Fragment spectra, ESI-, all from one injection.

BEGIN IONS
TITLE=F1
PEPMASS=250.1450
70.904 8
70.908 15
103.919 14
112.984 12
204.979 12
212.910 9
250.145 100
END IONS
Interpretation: Likely inorganic or metal-containing ion. This scan alone may not settle the call. The spectrum may be mixed. tR 0.2 min. Collision energy 21.5.

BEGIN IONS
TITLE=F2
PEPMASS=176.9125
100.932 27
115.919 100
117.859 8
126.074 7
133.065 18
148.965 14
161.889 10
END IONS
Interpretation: Likely inorganic or metal-containing ion. tR 0.2 min. Collision energy 21.5.

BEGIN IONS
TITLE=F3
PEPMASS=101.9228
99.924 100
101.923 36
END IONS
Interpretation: Likely inorganic or metal-containing ion. This scan alone may not settle the call. The spectrum may be mixed. tR 0.3 min. Collision energy 21.5.

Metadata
Organism or sample type: Solanum lycopersicum
Instrument: Thermo Q Exactive Plus Orbitrap
Extract: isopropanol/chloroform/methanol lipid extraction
Method: C30 reversed phase, negative mode
Material: roots
Strain: Moneymaker
Treatment: control (no waterlogging)
Sample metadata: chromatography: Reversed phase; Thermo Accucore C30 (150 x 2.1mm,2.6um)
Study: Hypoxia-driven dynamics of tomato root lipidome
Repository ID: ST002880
